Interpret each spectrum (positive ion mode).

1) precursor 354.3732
57.0708 (748) = C4H9+
61.0112 (394)
71.0862 (358) = C5H11+
74.0608 (1931) = C3H8NO+
75.0265 (321)
79.0213 (346)
85.1017 (297) = C6H13+
88.0763 (1339) = C4H10NO+
93.0372 (367)
95.0164 (561)
117.0732 (322)
131.0885 (391)
312.3628 (337) = C21H46N+
354.3734 (10000) = C23H48NO+ precursor
-> C23H48NO+; most likely C23H47NO as [M+H]+. No structure assigned. (p = 0.82). Eluted at 12.8 min.
Possible structures for C23H47NO [M+H]+ (probability): tricosanamide, CCCCCCCCCCCCCCCCCCCCCCC(N)=O: 34%; other: 66%

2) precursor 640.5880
57.0706 (936) = C4H9+
59.0499 (887) = C3H7O+
69.0706 (232)
71.0861 (544) = C5H11+
74.0971 (1489)
83.0858 (357)
85.1013 (346)
95.0856 (221)
224.0254 (323)
255.2328 (1094) = C16H31O2+
283.2265 (311)
283.2632 (10000) = C18H35O2+
311.2935 (1311)
640.5836 (649) = C39H78NO5+ precursor
-> Best ion formula, uncertain: C39H78NO5+. Eluted at 12.9 min.

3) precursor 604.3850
59.0499 (330)
87.0446 (3601) = C4H7O2+
121.0651 (1875) = C8H9O+
163.0755 (1770) = C10H11O2+
177.1276 (10000) = C12H17O+
207.1019 (3596) = C12H15O3+
219.1381 (972) = C14H19O2+
263.1644 (2991) = C16H23O3+
-> Likely Cc1cc(CCC(=O)OCCOCCOCCOC(=O)CCc2cc(C)c(O)c(C(C)(C)C)c2)cc(C(C)(C)C)c1O (C34H50O8, [M+NH4]+). Class: Benzene and substituted derivatives. (p = 0.71). Eluted at 13.0 min.
Possible structures for C34H50O8 [M+NH4]+ (probability): Cc1cc(CCC(=O)OCCOCCOCCOC(=O)CCc2cc(C)c(O)c(C(C)(C)C)c2)cc(C(C)(C)C)c1O: 71%; other: 29%

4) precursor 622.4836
57.0706 (815) = C4H9+
59.0498 (2620) = C3H7O+
74.0971 (4229) = C4H12N+
87.0446 (1168) = C4H7O2+
89.0603 (1946)
109.1015 (1086) = C8H13+
121.1018 (1091) = C9H13+
131.0856 (892) = C10H11+
149.1323 (2073) = C11H17+
173.1326 (10000) = C13H17+
185.1325 (848) = C14H17+
224.0548 (935)
255.2105 (1521) = C19H27+
559.4457 (1018)
-> Best ion formula, uncertain: C40H64NO4+. (p = 0.63). Eluted at 13.0 min.

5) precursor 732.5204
59.0499 (677) = C3H7O+
69.0705 (601) = C5H9+
74.0971 (2141)
111.1172 (2220) = C8H15+
131.0860 (471) = C10H11+
133.1014 (2460) = C10H13+
147.1171 (562) = C11H15+
173.1328 (10000) = C13H17+
185.1330 (1057) = C14H17+
187.1480 (731) = C14H19+
215.1797 (311)
218.9506 (360)
255.2110 (966) = C19H27+
257.2267 (977) = C19H29+
-> Best ion formula, uncertain: C46H70NO6+. (p = 0.80). Eluted at 13.1 min.

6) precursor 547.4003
57.0706 (3191) = C4H9+
71.0860 (3301) = C5H11+
73.0289 (983) = C3H5O2+
74.0970 (1309)
89.0603 (1310)
133.0861 (741)
186.8130 (612)
188.0876 (603)
193.0134 (10000) = C9H5O5+
224.0513 (953)
305.1386 (7012) = C17H21O5+
368.3547 (601)
398.8387 (702)
544.3165 (634)
-> C33H55O6+; most likely C33H54O6 as [M+H]+. No structure assigned. Class: Benzene and substituted derivatives. (p = 0.95). Eluted at 13.4 min.
Possible structures for C33H54O6 [M+H]+ (probability): Tris(2-ethylhexyl)trimellitate, CCCCC(CC)COC(=O)c1ccc(C(=O)OCC(CC)CCCC)c(C(=O)OCC(CC)CCCC)c1: 30%; tris(6-methylheptyl) benzene-1,2,4-tricarboxylate, CC(C)CCCCCOC(=O)c1ccc(C(=O)OCCCCCC(C)C)c(C(=O)OCCCCCC(C)C)c1: 12%; trioctyl benzene-1,2,4-tricarboxylate, CCCCCCCCOC(=O)c1ccc(C(=O)OCCCCCCCC)c(C(=O)OCCCCCCCC)c1: 11%; tris(2-ethylhexyl) benzene-1,2,3-tricarboxylate, CCCCC(CC)COC(=O)c1cccc(C(=O)OCC(CC)CCCC)c1C(=O)OCC(CC)CCCC: 4%; tris(6-methylheptyl) benzene-1,2,3-tricarboxylate, CC(C)CCCCCOC(=O)c1cccc(C(=O)OCCCCCC(C)C)c1C(=O)OCCCCCC(C)C: 4%; other: 39%

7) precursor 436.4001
57.0707 (2915) = C4H9+
71.0861 (2465) = C5H11+
73.0653 (567) = C4H9O+
74.0971 (1865)
85.1017 (1600) = C6H13+
89.0603 (10000)
107.0710 (742) = C4H11O3+
133.0862 (3381)
177.1113 (870)
189.8441 (584)
195.1227 (1919) = C8H19O5+
216.7864 (4436)
303.3383 (833)
419.3714 (782)
-> Tentatively 2-[2-[2-(2-hexadecoxyethoxy)ethoxy]ethoxy]ethanol, CCCCCCCCCCCCCCCCOCCOCCOCCOCCO or a related isomer (C24H50O5, [M+NH4]+). Class: Organooxygen compounds. (p = 0.61). Eluted at 13.4 min.
Possible structures for C24H50O5 [M+NH4]+ (probability): 2-[2-[2-(2-hexadecoxyethoxy)ethoxy]ethoxy]ethanol, CCCCCCCCCCCCCCCCOCCOCCOCCOCCO: 61%; other: 39%

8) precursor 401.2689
71.0500 (450) = C4H7O+
74.0971 (834)
83.0499 (559) = C5H7O+
89.0602 (366)
95.0860 (271)
101.0602 (246)
104.1313 (273)
131.0858 (496) = C10H11+
159.1176 (536) = C12H15+
173.1327 (10000) = C13H17+
185.1323 (1387) = C14H17+
224.0632 (374)
379.9875 (238)
401.2688 (4648) = C25H37O4+ precursor
-> C25H37O4+; most likely C25H36O4 as [M+H]+. No structure assigned. (p = 0.71). Eluted at 13.9 min.
Possible structures (probability): CC(C)c1ccc2c(c1)CCC1C(C)(COC(=O)CCCC(=O)O)CCCC21C as [M+H]+ (in silico): 10%; COC(=O)CCC(=O)OCC1(C)CCCC2(C)c3ccc(C(C)C)cc3CCC12 as [M+H]+: 5%; Simvastatin, CCC(C)(C)C(=O)OC1CC(C)C=C2C=CC(C)C(CCC3CC(O)CC(=O)O3)C21 as [M+H-H2O]+: 4%; other: 81%

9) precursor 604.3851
59.0499 (569) = C3H7O+
74.0970 (413)
87.0447 (3408) = C4H7O2+
121.0651 (1880) = C8H9O+
163.0754 (1433) = C10H11O2+
177.1276 (10000) = C12H17O+
207.1018 (3408) = C12H15O3+
219.1382 (885) = C14H19O2+
263.1643 (2974) = C16H23O3+
-> Likely Cc1cc(CCC(=O)OCCOCCOCCOC(=O)CCc2cc(C)c(O)c(C(C)(C)C)c2)cc(C(C)(C)C)c1O (C34H50O8, [M+NH4]+). Class: Benzene and substituted derivatives. (p = 0.71). Eluted at 13.9 min.
Possible structures for C34H50O8 [M+NH4]+ (probability): Cc1cc(CCC(=O)OCCOCCOCCOC(=O)CCc2cc(C)c(O)c(C(C)(C)C)c2)cc(C(C)(C)C)c1O: 71%; other: 29%

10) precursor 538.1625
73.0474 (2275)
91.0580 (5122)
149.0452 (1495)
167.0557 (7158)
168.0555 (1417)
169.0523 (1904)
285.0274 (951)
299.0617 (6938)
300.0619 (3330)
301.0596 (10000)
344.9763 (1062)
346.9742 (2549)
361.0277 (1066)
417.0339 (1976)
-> No annotation. Eluted at 13.9 min.

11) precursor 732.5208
57.0705 (692) = C4H9+
59.0498 (1393) = C3H7O+
69.0704 (1381) = C5H9+
74.0972 (4060)
111.1173 (6465) = C8H15+
131.0858 (683) = C10H11+
133.1013 (6201) = C10H13+
147.1171 (1548) = C11H15+
173.1328 (10000) = C13H17+
175.1482 (1117) = C13H19+
185.1329 (1340) = C14H17+
215.1791 (581) = C16H23+
255.2108 (1021) = C19H27+
257.2270 (3147) = C19H29+
-> Best ion formula, uncertain: C46H70NO6+. (p = 0.80). Eluted at 13.9 min.

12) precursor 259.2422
57.0706 (3044) = C4H9+
69.0706 (10000) = C5H9+
81.0705 (1530) = C6H9+
83.0861 (3501) = C6H11+
101.0603 (3035)
109.1017 (2328) = C8H13+
111.0447 (2023)
125.1326 (4302) = C9H17+
129.0549 (2537)
135.1170 (9365) = C10H15+
149.1327 (3574) = C11H17+
177.1641 (2083) = C13H21+
216.9682 (2050)
259.2419 (3811) = C19H31+ precursor
-> Best ion formula, uncertain: C19H31+. (p = 0.78). Eluted at 13.9 min.

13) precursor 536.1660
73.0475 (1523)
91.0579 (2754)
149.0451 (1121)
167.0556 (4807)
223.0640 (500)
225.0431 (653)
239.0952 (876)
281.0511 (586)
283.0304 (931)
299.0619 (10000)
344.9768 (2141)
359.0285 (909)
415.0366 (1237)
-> Reads as siloxane background ion. (p = 0.95). Eluted at 13.9 min.

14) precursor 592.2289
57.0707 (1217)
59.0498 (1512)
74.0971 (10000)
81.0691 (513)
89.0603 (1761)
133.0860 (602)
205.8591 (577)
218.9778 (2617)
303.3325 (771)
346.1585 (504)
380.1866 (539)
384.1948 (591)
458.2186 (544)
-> Not annotated. Eluted at 14.2 min.

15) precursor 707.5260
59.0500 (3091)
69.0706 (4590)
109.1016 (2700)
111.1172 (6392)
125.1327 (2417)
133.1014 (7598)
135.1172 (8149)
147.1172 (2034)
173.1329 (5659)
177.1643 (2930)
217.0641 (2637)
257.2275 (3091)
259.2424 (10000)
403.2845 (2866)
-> No confident match or formula. Eluted at 14.3 min.

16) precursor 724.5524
69.0706 (3096) = C5H9+
74.0970 (1510)
109.1015 (1318) = C8H13+
111.1172 (3958) = C8H15+
125.1324 (2238) = C9H17+
133.1014 (4229) = C10H13+
135.1172 (5103) = C10H15+
173.1325 (4458) = C13H17+
177.1641 (6196) = C13H21+
189.1637 (2499) = C14H21+
217.1132 (1801)
257.2268 (1492) = C19H29+
259.2425 (10000) = C19H31+
403.2857 (1642) = C25H39O4+
-> Best ion formula, uncertain: C45H74NO6+. (p = 0.70). Eluted at 14.3 min.

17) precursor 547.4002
57.0706 (2227) = C4H9+
71.0863 (3354) = C5H11+
89.0600 (525)
113.1329 (787) = C8H17+
114.0755 (346)
133.0863 (473)
193.0135 (10000) = C9H5O5+
211.0232 (361)
234.2165 (307)
303.3364 (833)
303.6675 (287)
305.1385 (8921) = C17H21O5+
305.3642 (293)
305.9026 (321)
-> C33H55O6+; most likely C33H54O6 as [M+H]+. No structure assigned. Class: Benzene and substituted derivatives. (p = 0.98). Eluted at 14.3 min.
Possible structures for C33H54O6 [M+H]+ (probability): Tris(2-ethylhexyl)trimellitate, CCCCC(CC)COC(=O)c1ccc(C(=O)OCC(CC)CCCC)c(C(=O)OCC(CC)CCCC)c1: 30%; tris(6-methylheptyl) benzene-1,2,4-tricarboxylate, CC(C)CCCCCOC(=O)c1ccc(C(=O)OCCCCCC(C)C)c(C(=O)OCCCCCC(C)C)c1: 12%; trioctyl benzene-1,2,4-tricarboxylate, CCCCCCCCOC(=O)c1ccc(C(=O)OCCCCCCCC)c(C(=O)OCCCCCCCC)c1: 11%; tris(2-ethylhexyl) benzene-1,2,3-tricarboxylate, CCCCC(CC)COC(=O)c1cccc(C(=O)OCC(CC)CCCC)c1C(=O)OCC(CC)CCCC: 4%; tris(6-methylheptyl) benzene-1,2,3-tricarboxylate, CC(C)CCCCCOC(=O)c1cccc(C(=O)OCCCCCC(C)C)c1C(=O)OCCCCCC(C)C: 4%; other: 39%

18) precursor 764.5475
57.0707 (1251) = C4H9+
59.0500 (1007) = C3H7O+
69.0706 (811) = C5H9+
74.0971 (10000)
125.1328 (1499) = C9H17+
135.1173 (3242) = C10H15+
149.1329 (921) = C11H17+
163.1480 (814) = C12H19+
173.1328 (6792) = C13H17+
177.1641 (4709) = C13H21+
185.1325 (873) = C14H17+
189.1639 (2156) = C14H21+
255.2113 (815) = C19H27+
259.2425 (7109) = C19H31+
-> Best ion formula, uncertain: C47H74NO7+. (p = 0.51). Eluted at 14.5 min.

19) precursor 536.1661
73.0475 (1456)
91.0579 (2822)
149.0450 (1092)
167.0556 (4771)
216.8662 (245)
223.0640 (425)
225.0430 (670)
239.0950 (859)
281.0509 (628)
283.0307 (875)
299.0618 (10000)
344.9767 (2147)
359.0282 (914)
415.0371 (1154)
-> Reads as siloxane background ion. (p = 0.95). Eluted at 14.6 min.

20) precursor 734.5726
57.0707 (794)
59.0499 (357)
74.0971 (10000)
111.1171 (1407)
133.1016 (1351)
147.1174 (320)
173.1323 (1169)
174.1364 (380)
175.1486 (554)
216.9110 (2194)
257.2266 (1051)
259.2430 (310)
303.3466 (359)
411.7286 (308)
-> Tentative formulas, best first: C47H76NO5+ 0.49. Eluted at 14.6 min.

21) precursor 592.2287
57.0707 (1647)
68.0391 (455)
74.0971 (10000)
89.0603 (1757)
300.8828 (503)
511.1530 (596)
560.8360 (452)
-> Unassigned. Eluted at 14.6 min.

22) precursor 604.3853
57.0343 (255)
59.0499 (1185) = C3H7O+
74.0973 (1026)
87.0447 (3203) = C4H7O2+
121.0654 (1699) = C8H9O+
163.0754 (1719) = C10H11O2+
177.1277 (10000) = C12H17O+
207.1019 (4043) = C12H15O3+
217.1009 (671) = C17H13+
217.1277 (964)
219.1385 (1053) = C14H19O2+
263.1647 (3230) = C16H23O3+
303.3132 (282)
303.3474 (255)
-> [M+NH4]+ of C34H50O8; best candidate, uncertain: Cc1cc(CCC(=O)OCCOCCOCCOC(=O)CCc2cc(C)c(O)c(C(C)(C)C)c2)cc(C(C)(C)C)c1O. Class: Benzene and substituted derivatives. (p = 0.70). Eluted at 14.9 min.
Possible structures for C34H50O8 [M+NH4]+ (probability): Cc1cc(CCC(=O)OCCOCCOCCOC(=O)CCc2cc(C)c(O)c(C(C)(C)C)c2)cc(C(C)(C)C)c1O: 70%; other: 30%

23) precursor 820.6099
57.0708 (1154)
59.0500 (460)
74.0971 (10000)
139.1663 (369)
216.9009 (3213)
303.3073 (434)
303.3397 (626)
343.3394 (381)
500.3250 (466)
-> No confident match or formula. Eluted at 15.0 min.

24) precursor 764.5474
59.0498 (878) = C3H7O+
69.0707 (1038) = C5H9+
74.0972 (2563)
125.1330 (2092) = C9H17+
133.1017 (760) = C10H13+
135.1171 (5059) = C10H15+
149.1328 (936) = C11H17+
173.1329 (8721) = C13H17+
177.1641 (5410) = C13H21+
185.1327 (786) = C14H17+
189.1637 (3279) = C14H21+
255.2105 (1146) = C19H27+
259.2422 (10000) = C19H31+
443.2778 (842)
-> Best ion formula, uncertain: C47H74NO7+. (p = 0.51). Eluted at 15.0 min.

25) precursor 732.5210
59.0498 (1755) = C3H7O+
74.0970 (1855)
81.0707 (946) = C6H9+
117.0916 (887) = C6H13O2+
123.1172 (1071) = C9H15+
133.1014 (1254) = C10H13+
135.1165 (994) = C10H15+
161.1321 (1229) = C12H17+
173.1328 (10000) = C13H17+
175.1486 (6655) = C13H19+
185.1334 (1392) = C14H17+
187.1491 (2333) = C14H19+
224.1030 (936)
257.2263 (8364) = C19H29+
-> Tentatively CC(C)c1ccc2c(c1)CCC1C(C)(C(=O)OCCOCCOCCOC(=O)C3(C)CCCC4(C)c5ccc(C(C)C)cc5CCC34)CCCC21C or a related isomer (C46H66O6, [M+NH4]+). (p = 0.50). Eluted at 15.0 min.
Possible structures for C46H66O6 [M+NH4]+ (probability): CC(C)c1ccc2c(c1)CCC1C(C)(C(=O)OCCOCCOCCOC(=O)C3(C)CCCC4(C)c5ccc(C(C)C)cc5CCC34)CCCC21C: 34%; CC(C)c1ccc2c(c1)CCC1C(C)(C(=O)OCC(O)CCC(O)COC(=O)C3(C)CCCC4(C)c5ccc(C(C)C)cc5CCC34)CCCC21C: 4%; other: 62%

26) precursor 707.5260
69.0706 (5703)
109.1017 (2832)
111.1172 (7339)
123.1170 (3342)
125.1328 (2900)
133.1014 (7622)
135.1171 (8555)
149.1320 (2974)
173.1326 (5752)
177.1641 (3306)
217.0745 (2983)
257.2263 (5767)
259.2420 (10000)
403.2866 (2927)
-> No annotation. Eluted at 15.1 min.

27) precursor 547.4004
57.0706 (2355) = C4H9+
71.0862 (2844) = C5H11+
74.0970 (790)
112.0607 (275)
113.1329 (894) = C8H17+
193.0134 (10000) = C9H5O5+
205.0772 (276)
302.2246 (259)
303.3145 (464)
303.3475 (350)
305.1005 (538)
305.1388 (7734) = C17H21O5+
305.1780 (459)
419.1205 (265)
-> C33H55O6+; most likely C33H54O6 as [M+H]+. No structure assigned. Class: Benzene and substituted derivatives. (p = 0.98). Eluted at 15.1 min.
Possible structures for C33H54O6 [M+H]+ (probability): Tris(2-ethylhexyl)trimellitate, CCCCC(CC)COC(=O)c1ccc(C(=O)OCC(CC)CCCC)c(C(=O)OCC(CC)CCCC)c1: 30%; tris(6-methylheptyl) benzene-1,2,4-tricarboxylate, CC(C)CCCCCOC(=O)c1ccc(C(=O)OCCCCCC(C)C)c(C(=O)OCCCCCC(C)C)c1: 12%; trioctyl benzene-1,2,4-tricarboxylate, CCCCCCCCOC(=O)c1ccc(C(=O)OCCCCCCCC)c(C(=O)OCCCCCCCC)c1: 11%; tris(2-ethylhexyl) benzene-1,2,3-tricarboxylate, CCCCC(CC)COC(=O)c1cccc(C(=O)OCC(CC)CCCC)c1C(=O)OCC(CC)CCCC: 4%; tris(6-methylheptyl) benzene-1,2,3-tricarboxylate, CC(C)CCCCCOC(=O)c1cccc(C(=O)OCCCCCC(C)C)c1C(=O)OCCCCCC(C)C: 4%; other: 39%

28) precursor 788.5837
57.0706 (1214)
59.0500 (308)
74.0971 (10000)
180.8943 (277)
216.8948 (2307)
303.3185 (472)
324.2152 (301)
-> Unknown. Eluted at 15.1 min.

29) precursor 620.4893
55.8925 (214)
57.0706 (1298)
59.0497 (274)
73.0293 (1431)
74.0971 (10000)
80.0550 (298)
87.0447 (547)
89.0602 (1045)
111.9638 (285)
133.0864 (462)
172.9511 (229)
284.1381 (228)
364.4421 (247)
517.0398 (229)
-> Tentative formulas, best first: C37H66NO6+ 0.85. Under C37H66NO6+: fragment formulas: 87.0447 C4H7O2+, 73.0293 C3H5O2+, 57.0706 C4H9+. Eluted at 15.2 min.

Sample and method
Acquired on: Q Exactive HF
Study design: Method validation of native metabolomics, where chymotrypsin is infused post-column to detect protein-small molecule binding. Runs include a cyanobacterial crude extract, blanks, QC and standards or purified compounds tested for binding.
Sample: run type: blank
Title: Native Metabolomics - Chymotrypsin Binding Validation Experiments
